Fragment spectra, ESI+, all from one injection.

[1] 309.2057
[79.049,7]
[83.077,9]
[94.071,4]
[117.068,5] C9H9+
[121.093,5]
[125.089,7]
[137.091,13]
[145.106,5]
[161.098,8]
[162.105,5]
[165.086,4]
[165.104,4]
[173.118,5] C9H17O3+
[175.143,6]
[185.135,6]
[189.106,8]
[223.131,15] C13H19O3+ (C5H10O lost)
[224.135,7]
[245.192,7]
[273.187,12]
[291.196,100] C18H27O3+ (H2O lost)
[292.211,23]
Assignment: Tentative composition C18H29O4+. Retention time: 6.5 min.

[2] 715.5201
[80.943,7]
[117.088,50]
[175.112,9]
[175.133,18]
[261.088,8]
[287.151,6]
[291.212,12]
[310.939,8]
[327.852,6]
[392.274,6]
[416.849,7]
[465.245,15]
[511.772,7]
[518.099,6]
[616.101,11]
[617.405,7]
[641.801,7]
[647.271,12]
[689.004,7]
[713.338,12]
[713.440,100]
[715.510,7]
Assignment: Tentative composition C36H75O13+. Some main peaks are unassigned, so the spectrum may be mixed. Retention time: 6.8 min.

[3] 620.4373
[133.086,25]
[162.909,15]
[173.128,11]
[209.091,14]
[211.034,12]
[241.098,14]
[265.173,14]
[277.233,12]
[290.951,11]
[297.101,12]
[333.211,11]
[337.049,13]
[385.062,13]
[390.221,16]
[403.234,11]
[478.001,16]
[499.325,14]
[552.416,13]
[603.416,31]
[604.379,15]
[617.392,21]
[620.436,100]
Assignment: Composition C32H62NO10+; not identified further. This scan alone may not settle the call. Retention time: 6.7 min.

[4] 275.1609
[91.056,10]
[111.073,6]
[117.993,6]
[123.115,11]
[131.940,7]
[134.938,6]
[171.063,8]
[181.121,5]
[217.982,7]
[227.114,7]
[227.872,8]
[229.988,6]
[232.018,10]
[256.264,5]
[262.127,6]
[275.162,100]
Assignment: Composition C15H24NaO3+; not identified further. This ion alone may not settle the call. Retention time: 7.1 min.

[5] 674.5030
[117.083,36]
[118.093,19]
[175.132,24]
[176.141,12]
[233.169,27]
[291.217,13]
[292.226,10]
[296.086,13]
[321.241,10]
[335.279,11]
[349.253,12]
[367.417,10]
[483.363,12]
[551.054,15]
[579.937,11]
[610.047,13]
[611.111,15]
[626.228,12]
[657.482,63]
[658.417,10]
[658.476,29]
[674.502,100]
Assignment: Tentative composition C33H72NO12+. This ion alone may not settle the call. Retention time: 6.3 min.

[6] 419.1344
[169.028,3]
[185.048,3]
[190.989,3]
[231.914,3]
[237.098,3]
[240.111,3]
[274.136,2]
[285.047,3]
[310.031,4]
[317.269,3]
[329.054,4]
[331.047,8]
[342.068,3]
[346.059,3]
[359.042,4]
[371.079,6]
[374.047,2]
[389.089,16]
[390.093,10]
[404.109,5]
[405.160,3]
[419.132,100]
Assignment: Composition C21H23O9+; not identified further. This scan alone may not settle the call. Retention time: 6.3 min.

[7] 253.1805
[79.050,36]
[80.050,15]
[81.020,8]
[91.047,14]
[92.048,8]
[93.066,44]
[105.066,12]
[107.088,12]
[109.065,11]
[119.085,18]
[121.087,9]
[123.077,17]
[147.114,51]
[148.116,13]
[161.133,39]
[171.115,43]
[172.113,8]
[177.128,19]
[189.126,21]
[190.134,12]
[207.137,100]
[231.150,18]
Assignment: Likely formula C15H24O3 ([M+H]+, ion C15H25O3+). Retention time: 7.1 min.

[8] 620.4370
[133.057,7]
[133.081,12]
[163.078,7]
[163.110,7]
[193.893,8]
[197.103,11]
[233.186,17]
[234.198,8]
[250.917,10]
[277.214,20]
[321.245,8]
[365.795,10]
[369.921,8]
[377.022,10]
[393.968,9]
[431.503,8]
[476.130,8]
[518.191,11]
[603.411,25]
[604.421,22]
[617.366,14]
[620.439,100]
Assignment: Tentative composition C32H62NO10+. This scan alone may not settle the call. Retention time: 7.1 min.

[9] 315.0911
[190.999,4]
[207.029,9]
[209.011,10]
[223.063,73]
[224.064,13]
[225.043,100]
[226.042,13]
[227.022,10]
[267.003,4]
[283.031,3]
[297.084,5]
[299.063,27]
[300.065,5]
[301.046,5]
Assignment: Likely siloxane background ion. Retention time: 6.6 min.

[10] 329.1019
[107.077,5]
[115.950,5]
[161.132,4]
[165.060,4]
[170.017,5]
[181.065,10] C13H9O+
[213.043,6]
[229.048,6] C13H9O4+
[240.028,7]
[268.044,4]
[268.074,33]
[271.062,5]
[274.991,8]
[281.115,7]
[293.225,5]
[296.066,17]
[297.073,6] C17H13O5+ (CH4O lost)
[298.069,4]
[310.909,8]
[314.078,24]
[315.942,7]
[329.104,100] precursor
Assignment: Likely formula C18H16O6 ([M+H]+, ion C18H17O6+). Likely class: Flavonoids. Retention time: 6.1 min.
Possible structures for C18H16O6 [M+H]+ (probability): 5-Hydroxy-6,7,4'-trimethoxyisoflavone, COc1ccc(-c2coc3cc(OC)c(OC)c(O)c3c2=O)cc1 (4%); Alnustin, COc1cc2oc(-c3ccccc3)c(OC)c(=O)c2c(O)c1OC (4%); 2-(3-hydroxy-4-methoxyphenyl)-7,8-dimethoxychromen-4-one, COc1ccc(-c2cc(=O)c3ccc(OC)c(OC)c3o2)cc1O (4%); something else (88%)

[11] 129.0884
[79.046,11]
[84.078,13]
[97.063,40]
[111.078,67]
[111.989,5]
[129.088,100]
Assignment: Neutral losses: H2O to 111.078, CH4O to 97.063. No confident formula. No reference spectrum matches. Retention time: 6.2 min.

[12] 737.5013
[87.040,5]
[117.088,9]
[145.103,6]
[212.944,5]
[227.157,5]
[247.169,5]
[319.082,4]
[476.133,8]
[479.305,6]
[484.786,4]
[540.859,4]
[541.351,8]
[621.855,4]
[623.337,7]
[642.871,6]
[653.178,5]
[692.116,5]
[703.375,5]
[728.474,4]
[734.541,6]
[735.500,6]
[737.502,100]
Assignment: Tentative composition C36H74NaO13+. This ion alone may not settle the call. Retention time: 6.8 min.

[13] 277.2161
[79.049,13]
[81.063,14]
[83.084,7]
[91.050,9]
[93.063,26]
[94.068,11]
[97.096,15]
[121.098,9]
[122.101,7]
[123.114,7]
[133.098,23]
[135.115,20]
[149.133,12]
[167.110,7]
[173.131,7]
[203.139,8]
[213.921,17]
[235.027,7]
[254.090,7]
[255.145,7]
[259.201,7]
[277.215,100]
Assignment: Composition C18H29O2+; not identified further. This scan alone may not settle the call. Retention time: 6.8 min.

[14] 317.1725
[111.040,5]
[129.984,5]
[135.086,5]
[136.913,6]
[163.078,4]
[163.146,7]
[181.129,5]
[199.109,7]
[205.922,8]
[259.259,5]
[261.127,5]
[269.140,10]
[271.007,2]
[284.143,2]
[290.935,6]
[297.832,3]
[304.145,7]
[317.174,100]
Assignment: Tentative composition C17H26NaO4+. This scan alone may not settle the call. Retention time: 6.3 min.

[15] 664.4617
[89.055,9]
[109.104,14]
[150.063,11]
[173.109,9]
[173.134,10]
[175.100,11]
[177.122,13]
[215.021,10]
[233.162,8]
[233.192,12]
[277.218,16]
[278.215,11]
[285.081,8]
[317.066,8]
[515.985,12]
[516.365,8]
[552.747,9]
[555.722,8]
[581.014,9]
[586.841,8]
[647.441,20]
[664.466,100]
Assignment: Composition C34H66NO11+; not identified further. This scan alone may not settle the call. Retention time: 7.2 min.

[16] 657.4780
[99.086,12]
[117.092,42] C6H13O2+
[160.980,11]
[175.131,100] C9H19O3+
[215.170,14]
[223.132,15] C13H19O3+
[233.176,44] C12H25O4+
[242.925,11]
[252.183,11]
[284.157,9]
[298.106,12]
[303.044,11]
[308.890,10]
[356.155,12]
[381.857,11]
[392.062,10]
[405.983,15]
[464.195,12]
[521.013,11]
[581.771,14]
[635.500,14]
[654.161,10]
Assignment: [M+H]+ of C33H68O12, probably PPG (11), CC(O)COC(C)COC(C)COC(C)COC(C)COC(C)COC(C)COC(C)COC(C)COC(C)COC(C)CO. Likely class: Organooxygen compounds. This scan alone may not settle the call. Retention time: 6.3 min.
Possible structures for C33H68O12 [M+H]+ (probability): PPG (11), CC(O)COC(C)COC(C)COC(C)COC(C)COC(C)COC(C)COC(C)COC(C)COC(C)COC(C)CO (77%); something else (23%)

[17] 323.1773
[112.119,10]
[131.085,7] C10H11+
[153.126,7] C10H17O+
[155.064,11]
[161.133,100] C12H17+
[162.135,8]
[163.044,7]
[267.110,20] C16H15N2O2+ (C4H8 lost)
[269.055,8]
[270.102,6]
[278.965,8]
[279.881,14]
[300.914,11]
[305.132,7]
[321.180,15]
[323.176,41] precursor
Assignment: Likely formula C20H22N2O2 ([M+H]+, ion C20H23N2O2+). This scan alone may not settle the call. Retention time: 6.7 min.

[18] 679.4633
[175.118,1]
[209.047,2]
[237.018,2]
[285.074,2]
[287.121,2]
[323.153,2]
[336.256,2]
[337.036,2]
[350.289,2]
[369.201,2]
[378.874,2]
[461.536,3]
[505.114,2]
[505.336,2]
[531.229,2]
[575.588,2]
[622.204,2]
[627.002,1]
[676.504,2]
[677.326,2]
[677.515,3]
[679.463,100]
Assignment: Tentative composition C33H68NaO12+. This ion alone may not settle the call. Retention time: 6.4 min.

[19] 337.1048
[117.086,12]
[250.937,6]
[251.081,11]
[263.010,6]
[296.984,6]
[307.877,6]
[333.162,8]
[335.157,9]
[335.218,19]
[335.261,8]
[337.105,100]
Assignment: Tentative composition C18H18NaO5+. This ion alone may not settle the call. Retention time: 6.4 min.

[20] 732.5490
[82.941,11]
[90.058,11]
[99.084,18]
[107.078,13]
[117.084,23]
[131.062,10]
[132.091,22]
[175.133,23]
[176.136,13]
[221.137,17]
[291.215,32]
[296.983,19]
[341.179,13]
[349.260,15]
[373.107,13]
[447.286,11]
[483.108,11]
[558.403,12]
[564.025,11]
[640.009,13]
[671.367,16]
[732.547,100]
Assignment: Tentative composition C36H78NO13+. This ion alone may not settle the call. Retention time: 6.8 min.

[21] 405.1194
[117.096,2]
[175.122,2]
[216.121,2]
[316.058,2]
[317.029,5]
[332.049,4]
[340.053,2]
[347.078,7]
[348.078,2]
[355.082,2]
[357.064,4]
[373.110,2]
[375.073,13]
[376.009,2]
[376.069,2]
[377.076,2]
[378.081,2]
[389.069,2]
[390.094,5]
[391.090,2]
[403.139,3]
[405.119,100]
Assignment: Composition C20H21O9+; not identified further. This scan alone may not settle the call. Retention time: 6.0 min.

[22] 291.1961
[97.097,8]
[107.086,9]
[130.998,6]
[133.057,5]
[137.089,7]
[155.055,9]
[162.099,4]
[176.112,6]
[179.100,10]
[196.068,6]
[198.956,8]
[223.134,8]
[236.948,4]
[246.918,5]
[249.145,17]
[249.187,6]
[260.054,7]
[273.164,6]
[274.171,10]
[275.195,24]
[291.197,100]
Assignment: Composition C18H27O3+; not identified further. This scan alone may not settle the call. Retention time: 6.5 min.

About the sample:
Sample origin: Citrus sinensis
Instrument: maXis 4G
Sample: extract: ethanol (100%); material: leaf
Title: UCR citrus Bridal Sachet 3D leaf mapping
Keywords: citrus, orange, HLB, greening, leaf
